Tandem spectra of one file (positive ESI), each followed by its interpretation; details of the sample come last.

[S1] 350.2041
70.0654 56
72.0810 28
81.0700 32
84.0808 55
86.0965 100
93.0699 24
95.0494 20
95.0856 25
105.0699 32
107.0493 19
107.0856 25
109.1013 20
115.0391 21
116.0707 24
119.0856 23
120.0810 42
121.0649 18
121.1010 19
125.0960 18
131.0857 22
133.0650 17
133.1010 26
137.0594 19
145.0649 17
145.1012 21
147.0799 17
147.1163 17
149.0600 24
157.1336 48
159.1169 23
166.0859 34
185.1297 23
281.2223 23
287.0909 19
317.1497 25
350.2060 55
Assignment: By mass alone: 157.1336 C8H17N2O+, 147.1163 C11H15+, 145.1012 C11H13+, 131.0857 C10H11+, 121.0649 C8H9O+, 120.0810 C8H10N+, 119.0856 C9H11+, 116.0707 C5H10NO2+, 115.0391 C5H7O3+, 109.1013 C8H13+, 107.0856 C8H11+, 107.0493 C7H7O+, 105.0699 C8H9+, 95.0856 C7H11+, 95.0494 C6H7O+, 93.0699 C7H9+, 86.0965 C5H12N+, 84.0808 C5H10N+, 81.0700 C6H9+, 72.0810 C4H10N+, 70.0654 C4H8N+. No formula scored well. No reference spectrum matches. tR 147 s.

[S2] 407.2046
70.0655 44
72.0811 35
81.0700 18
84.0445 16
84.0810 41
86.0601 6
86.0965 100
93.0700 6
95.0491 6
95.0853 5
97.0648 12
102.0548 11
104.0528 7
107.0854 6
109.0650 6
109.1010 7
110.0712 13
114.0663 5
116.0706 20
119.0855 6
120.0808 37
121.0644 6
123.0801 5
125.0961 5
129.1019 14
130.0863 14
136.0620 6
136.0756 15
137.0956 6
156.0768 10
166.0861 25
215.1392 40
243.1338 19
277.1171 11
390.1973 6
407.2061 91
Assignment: By mass alone: 130.0863 C6H12NO2+, 120.0808 C8H10N+, 119.0855 C9H11+, 116.0706 C5H10NO2+, 110.0712 C5H8N3+, 109.1010 C8H13+, 109.0650 C7H9O+, 107.0854 C8H11+, 102.0548 C4H8NO2+, 95.0853 C7H11+, 93.0700 C7H9+, 86.0965 C5H12N+, 86.0601 C4H8NO+, 84.0810 C5H10N+, 84.0445 C4H6NO+, 81.0700 C6H9+, 72.0811 C4H10N+, 70.0655 C4H8N+. No formula scored well. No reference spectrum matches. tR 148 s.

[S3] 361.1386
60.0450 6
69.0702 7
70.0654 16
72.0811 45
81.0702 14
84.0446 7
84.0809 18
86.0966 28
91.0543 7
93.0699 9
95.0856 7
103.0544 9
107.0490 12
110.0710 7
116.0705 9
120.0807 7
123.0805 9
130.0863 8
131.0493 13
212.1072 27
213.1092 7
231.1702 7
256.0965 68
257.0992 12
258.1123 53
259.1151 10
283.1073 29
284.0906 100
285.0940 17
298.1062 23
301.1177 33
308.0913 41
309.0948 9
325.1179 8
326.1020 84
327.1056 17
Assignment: Best ion formula, uncertain: C18H21N2O6+. Another ion of the same compound would help confirm this. tR 148 s.
Assigned peaks: 60.0450 C2H6NO+ | 69.0702 C5H9+ | 70.0654 C4H8N+ | 72.0811 C4H10N+ | 81.0702 C6H9+ | 84.0446 C4H6NO+ | 84.0809 C5H10N+ | 86.0966 C5H12N+ | 91.0543 C7H7+ | 93.0699 C7H9+ | 95.0856 C7H11+ | 103.0544 C8H7+ | 107.0490 C7H7O+ | 116.0705 C5H10NO2+ | 120.0807 C8H10N+ | 123.0805 C8H11O+ | 130.0863 C6H12NO2+ | 131.0493 C9H7O+ | 212.1072 C14H14NO+ | 256.0965 C15H14NO3+ | 258.1123 C15H16NO3+ | 283.1073 C16H15N2O3+ | 284.0906 C16H14NO4+ | 298.1062 C17H16NO4+ | 301.1177 C16H17N2O4+ | 308.0913 C18H14NO4+ | 325.1179 C18H17N2O4+ | 326.1020 C18H16NO5+

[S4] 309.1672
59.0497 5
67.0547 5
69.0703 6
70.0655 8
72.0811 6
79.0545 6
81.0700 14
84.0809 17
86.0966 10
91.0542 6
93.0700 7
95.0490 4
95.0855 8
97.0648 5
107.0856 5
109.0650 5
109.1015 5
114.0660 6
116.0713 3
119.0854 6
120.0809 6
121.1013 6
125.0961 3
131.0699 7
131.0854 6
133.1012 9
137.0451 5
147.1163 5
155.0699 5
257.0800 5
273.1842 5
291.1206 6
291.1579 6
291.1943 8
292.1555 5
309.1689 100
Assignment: Neutral losses: H2O to 291.1579. Ranked ion formulas (unconfirmed): C13H21N6O3+ (score 0.71, explains 90%). The first would be C13H20N6O3 as [M+H]+. Under C13H21N6O3+: peaks explained: 291.1579 C13H19N6O2+, 155.0699 C8H11O3+, 137.0451 C5H5N4O+, 131.0699 C6H11O3+, 125.0961 C8H13O+, 120.0809 C8H10N+, 119.0854 C9H11+, 116.0713 C5H10NO2+, 114.0660 C4H8N3O+, 109.1015 C8H13+, 109.0650 C7H9O+, 107.0856 C8H11+, 97.0648 C6H9O+, 95.0855 C7H11+, 95.0490 C6H7O+, 93.0700 C7H9+, 91.0542 C7H7+, 86.0966 C5H12N+, 84.0809 C5H10N+, 81.0700 C6H9+, 79.0545 C6H7+, 72.0811 C4H10N+, 70.0655 C4H8N+, 69.0703 C5H9+, 67.0547 C5H7+, 59.0497 C3H7O+. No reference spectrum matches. tR 149 s.

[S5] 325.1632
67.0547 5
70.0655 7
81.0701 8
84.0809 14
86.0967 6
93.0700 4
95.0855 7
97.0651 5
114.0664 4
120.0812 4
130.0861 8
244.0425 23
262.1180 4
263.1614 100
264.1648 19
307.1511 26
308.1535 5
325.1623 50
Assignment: By mass alone: 97.0651 C6H9O+, 95.0855 C7H11+, 86.0967 C5H12N+, 84.0809 C5H10N+, 81.0701 C6H9+, 70.0655 C4H8N+. Ranked ion formulas (unconfirmed): C11H26N4O5P+ (score 0.11, explains 67%). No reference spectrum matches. tR 149 s.

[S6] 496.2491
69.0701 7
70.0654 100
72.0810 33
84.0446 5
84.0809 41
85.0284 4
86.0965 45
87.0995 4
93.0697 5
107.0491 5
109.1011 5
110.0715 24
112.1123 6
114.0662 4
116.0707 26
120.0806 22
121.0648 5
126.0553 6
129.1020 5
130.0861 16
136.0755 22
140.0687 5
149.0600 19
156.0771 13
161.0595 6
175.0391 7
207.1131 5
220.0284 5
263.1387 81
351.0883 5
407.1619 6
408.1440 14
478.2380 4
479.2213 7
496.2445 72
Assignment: Ranked ion formulas (unconfirmed): C20H38N3O11+ (score 0.77, explains 93%). Under C20H38N3O11+: main product ions: 479.2213 C20H35N2O11+, 478.2380 C20H36N3O10+, 263.1387 C14H19N2O3+, 207.1131 C11H15N2O2+, 175.0391 C10H7O3+, 161.0595 C10H9O2+, 156.0771 C6H10N3O2+, 149.0600 C9H9O2+, 136.0755 C8H10NO+, 130.0861 C6H12NO2+, 129.1020 C6H13N2O+, 126.0553 C6H8NO2+, 121.0648 C8H9O+, 120.0806 C8H10N+, 116.0707 C5H10NO2+, 114.0662 C4H8N3O+, 112.1123 C7H14N+, 110.0715 C5H8N3+, 109.1011 C8H13+, 107.0491 C7H7O+, 93.0697 C7H9+, 86.0965 C5H12N+, 85.0284 C4H5O2+, 84.0809 C5H10N+, 84.0446 C4H6NO+, 72.0810 C4H10N+, 70.0654 C4H8N+, 69.0701 C5H9+. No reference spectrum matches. tR 150 s.

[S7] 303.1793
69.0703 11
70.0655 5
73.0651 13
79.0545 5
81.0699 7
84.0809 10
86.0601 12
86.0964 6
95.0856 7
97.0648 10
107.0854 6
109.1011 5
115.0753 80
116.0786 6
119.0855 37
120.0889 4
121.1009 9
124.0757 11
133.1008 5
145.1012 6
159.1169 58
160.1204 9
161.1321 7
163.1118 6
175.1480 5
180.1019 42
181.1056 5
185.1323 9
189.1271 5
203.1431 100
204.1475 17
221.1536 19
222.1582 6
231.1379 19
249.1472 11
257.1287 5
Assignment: Ion C15H27O6+, likely [M+H]+ of C15H26O6; structure open. tR 150 s.
Assigned peaks: 69.0703 C5H9+ | 73.0651 C4H9O+ | 79.0545 C6H7+ | 81.0699 C6H9+ | 95.0856 C7H11+ | 97.0648 C6H9O+ | 107.0854 C8H11+ | 109.1011 C8H13+ | 115.0753 C6H11O2+ | 119.0855 C9H11+ | 145.1012 C11H13+ | 159.1169 C12H15+ | 161.1321 C12H17+ | 163.1118 C11H15O+ | 175.1480 C13H19+ | 185.1323 C14H17+ | 189.1271 C13H17O+ | 203.1431 C14H19O+ | 221.1536 C14H21O2+ | 231.1379 C15H19O2+ | 249.1472 C15H21O3+

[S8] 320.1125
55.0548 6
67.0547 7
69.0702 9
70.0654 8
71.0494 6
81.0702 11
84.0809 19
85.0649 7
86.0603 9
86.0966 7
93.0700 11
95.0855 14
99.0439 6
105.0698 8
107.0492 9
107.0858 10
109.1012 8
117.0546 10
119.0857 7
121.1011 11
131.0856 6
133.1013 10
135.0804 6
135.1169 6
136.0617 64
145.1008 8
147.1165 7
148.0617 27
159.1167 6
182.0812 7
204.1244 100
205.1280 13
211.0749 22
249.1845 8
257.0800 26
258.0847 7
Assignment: Ion C16H18NO6+, likely [M+NH4]+ of C16H14O6; structure open. tR 150 s.

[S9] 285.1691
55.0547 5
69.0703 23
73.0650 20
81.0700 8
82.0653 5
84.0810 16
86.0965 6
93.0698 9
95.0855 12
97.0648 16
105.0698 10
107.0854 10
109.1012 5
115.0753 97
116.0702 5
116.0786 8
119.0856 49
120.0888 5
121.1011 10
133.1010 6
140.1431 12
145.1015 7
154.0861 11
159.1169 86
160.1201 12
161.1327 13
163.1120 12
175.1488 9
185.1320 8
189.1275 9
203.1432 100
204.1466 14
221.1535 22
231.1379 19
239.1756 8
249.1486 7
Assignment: Neutral losses: 3 H2O to 231.1379, CH2O2 + H2O to 221.1535. By mass alone: 163.1120 C11H15O+, 161.1327 C12H17+, 159.1169 C12H15+, 145.1015 C11H13+, 140.1431 C9H18N+, 119.0856 C9H11+, 109.1012 C8H13+, 107.0854 C8H11+, 105.0698 C8H9+, 97.0648 C6H9O+, 95.0855 C7H11+, 93.0698 C7H9+, 86.0965 C5H12N+, 84.0810 C5H10N+, 81.0700 C6H9+, 73.0650 C4H9O+, 69.0703 C5H9+. No formula scored well. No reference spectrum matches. tR 150 s.

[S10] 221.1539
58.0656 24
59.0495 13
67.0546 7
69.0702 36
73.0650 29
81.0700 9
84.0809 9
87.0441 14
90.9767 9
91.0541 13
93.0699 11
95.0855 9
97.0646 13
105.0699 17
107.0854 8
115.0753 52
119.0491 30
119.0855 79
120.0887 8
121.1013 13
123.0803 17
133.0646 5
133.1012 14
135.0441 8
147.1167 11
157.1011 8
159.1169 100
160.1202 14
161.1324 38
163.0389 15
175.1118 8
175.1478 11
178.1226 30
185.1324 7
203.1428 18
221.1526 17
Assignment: Ion C14H21O2+, likely [M+H]+ of C14H20O2; structure open. tR 151 s.
Assigned peaks: 59.0495 C3H7O+ | 67.0546 C5H7+ | 69.0702 C5H9+ | 73.0650 C4H9O+ | 81.0700 C6H9+ | 87.0441 C4H7O2+ | 91.0541 C7H7+ | 93.0699 C7H9+ | 95.0855 C7H11+ | 97.0646 C6H9O+ | 105.0699 C8H9+ | 107.0854 C8H11+ | 115.0753 C6H11O2+ | 119.0491 C8H7O+ | 119.0855 C9H11+ | 123.0803 C8H11O+ | 133.0646 C9H9O+ | 135.0441 C8H7O2+ | 147.1167 C11H15+ | 157.1011 C12H13+ | 159.1169 C12H15+ | 161.1324 C12H17+ | 175.1118 C12H15O+ | 175.1478 C13H19+ | 185.1324 C14H17+ | 203.1428 C14H19O+ | 221.1526 C14H21O2+ (precursor)

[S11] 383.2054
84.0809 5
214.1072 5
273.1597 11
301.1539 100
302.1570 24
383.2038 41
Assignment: Ranked ion formulas (unconfirmed): C14H32N4O6P+ (score 0.17, explains 100%). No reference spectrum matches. tR 151 s.

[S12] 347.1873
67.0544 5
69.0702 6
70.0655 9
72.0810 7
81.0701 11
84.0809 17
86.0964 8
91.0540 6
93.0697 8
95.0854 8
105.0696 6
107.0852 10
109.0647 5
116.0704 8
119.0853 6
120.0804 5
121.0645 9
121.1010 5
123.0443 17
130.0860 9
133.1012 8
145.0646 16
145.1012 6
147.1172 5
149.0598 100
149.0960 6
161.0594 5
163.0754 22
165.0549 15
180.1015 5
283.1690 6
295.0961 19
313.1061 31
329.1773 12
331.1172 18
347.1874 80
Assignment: Neutral losses: H2O to 329.1773. By mass alone: 145.1012 C11H13+, 123.0443 C7H7O2+, 120.0804 C8H10N+, 119.0853 C9H11+, 116.0704 C5H10NO2+, 107.0852 C8H11+, 105.0696 C8H9+, 95.0854 C7H11+, 93.0697 C7H9+, 91.0540 C7H7+, 86.0964 C5H12N+, 84.0809 C5H10N+, 81.0701 C6H9+, 72.0810 C4H10N+, 70.0655 C4H8N+, 69.0702 C5H9+, 67.0544 C5H7+. No formula scored well. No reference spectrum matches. tR 151 s.

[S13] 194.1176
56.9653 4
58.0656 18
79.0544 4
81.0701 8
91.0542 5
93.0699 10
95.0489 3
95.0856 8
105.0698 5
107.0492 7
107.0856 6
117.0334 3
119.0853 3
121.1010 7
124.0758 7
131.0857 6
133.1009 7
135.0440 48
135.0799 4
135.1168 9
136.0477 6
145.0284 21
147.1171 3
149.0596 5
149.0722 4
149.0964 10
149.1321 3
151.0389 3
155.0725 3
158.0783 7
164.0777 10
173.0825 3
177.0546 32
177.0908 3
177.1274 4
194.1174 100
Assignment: Best ion formula, uncertain: C11H16NO2+. tR 151 s.
Assigned peaks: 58.0656 C3H8N+ | 79.0544 C6H7+ | 81.0701 C6H9+ | 91.0542 C7H7+ | 93.0699 C7H9+ | 95.0489 C6H7O+ | 95.0856 C7H11+ | 105.0698 C8H9+ | 107.0492 C7H7O+ | 107.0856 C8H11+ | 117.0334 C8H5O+ | 119.0853 C9H11+ | 124.0758 C7H10NO+ | 131.0857 C10H11+ | 135.0440 C8H7O2+ | 135.0799 C9H11O+ | 135.1168 C10H15+ | 149.0596 C9H9O2+ | 149.0964 C10H13O+ | 177.0908 C11H13O2+ | 194.1174 C11H16NO2+ (precursor)
Structure candidates for C11H16NO2 [M]+, most likely first: 16% (4-carboxyphenyl)methyl-trimethylazanium, C[N+](C)(C)Cc1ccc(C(=O)O)cc1 | 84% not listed

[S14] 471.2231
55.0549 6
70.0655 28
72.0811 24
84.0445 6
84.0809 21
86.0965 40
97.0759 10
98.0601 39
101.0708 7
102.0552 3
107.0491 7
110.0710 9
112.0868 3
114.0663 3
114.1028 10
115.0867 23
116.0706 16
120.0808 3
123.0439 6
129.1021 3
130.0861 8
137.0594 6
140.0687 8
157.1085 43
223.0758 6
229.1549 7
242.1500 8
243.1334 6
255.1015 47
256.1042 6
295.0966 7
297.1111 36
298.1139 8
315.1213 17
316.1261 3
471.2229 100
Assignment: By mass alone: 120.0808 C8H10N+, 116.0706 C5H10NO2+, 115.0867 C5H11N2O+, 112.0868 C5H10N3+, 110.0710 C5H8N3+, 102.0552 C4H8NO2+, 101.0708 C4H9N2O+, 98.0601 C5H8NO+, 97.0759 C5H9N2+, 86.0965 C5H12N+, 84.0809 C5H10N+, 84.0445 C4H6NO+, 72.0811 C4H10N+, 70.0655 C4H8N+, 55.0549 C4H7+. Ranked ion formulas (unconfirmed): C24H31N4O6+ (score 0.14, explains 97%). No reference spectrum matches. tR 152 s.

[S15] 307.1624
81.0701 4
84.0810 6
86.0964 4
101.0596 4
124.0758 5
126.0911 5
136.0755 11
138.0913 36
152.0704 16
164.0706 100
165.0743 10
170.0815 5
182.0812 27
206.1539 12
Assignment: By mass alone: 84.0810 C5H10N+. Ranked ion formulas (unconfirmed): C11H23N4O6+ (score 0.27, explains 94%). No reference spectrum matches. tR 152 s.

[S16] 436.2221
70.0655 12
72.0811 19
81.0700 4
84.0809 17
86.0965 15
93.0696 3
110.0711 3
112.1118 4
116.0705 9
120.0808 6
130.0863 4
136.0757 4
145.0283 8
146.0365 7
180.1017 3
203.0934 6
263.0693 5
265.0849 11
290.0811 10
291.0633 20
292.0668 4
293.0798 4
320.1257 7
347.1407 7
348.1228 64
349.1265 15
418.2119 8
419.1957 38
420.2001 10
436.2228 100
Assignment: Ion C25H30N3O4+, likely [M+H]+ of C25H29N3O4; structure open. tR 152 s.
Assigned peaks: 70.0655 C4H8N+ | 72.0811 C4H10N+ | 81.0700 C6H9+ | 84.0809 C5H10N+ | 86.0965 C5H12N+ | 93.0696 C7H9+ | 110.0711 C5H8N3+ | 112.1118 C7H14N+ | 116.0705 C5H10NO2+ | 120.0808 C8H10N+ | 130.0863 C6H12NO2+ | 136.0757 C8H10NO+ | 145.0283 C9H5O2+ | 146.0365 C9H6O2+• | 180.1017 C10H14NO2+ | 263.0693 C17H11O3+ | 290.0811 C18H12NO3+ | 291.0633 C16H9N3O3+• | 293.0798 C18H13O4+ | 347.1407 C21H19N2O3+ | 348.1228 C21H18NO4+ | 418.2119 C25H28N3O3+ | 419.1957 C25H27N2O4+ | 436.2228 C25H30N3O4+ (precursor)
Structure candidates for C25H29N3O4 [M+H]+, most likely first: 22% Cadabicine, O=C1C=Cc2ccc(O)c(c2)Oc2ccc(cc2)C=CC(=O)NCCCNCCCCN1 | 6% O=C1C=Cc2ccc(cc2)Oc2cc(ccc2O)C=CC(=O)NCCCNCCCCN1 (in silico) | 72% not listed

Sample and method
Sample origin: Mus musculus
Instrument: Q Exactive
Study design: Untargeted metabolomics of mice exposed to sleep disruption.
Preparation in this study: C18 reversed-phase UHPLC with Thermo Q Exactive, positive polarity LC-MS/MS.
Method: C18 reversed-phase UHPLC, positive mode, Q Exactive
Strain: C57BL/6N
Treatment: sleep disruption (group not specified)
Dataset: ONR MouseStudy
Keywords: Sleep disruption
Accession: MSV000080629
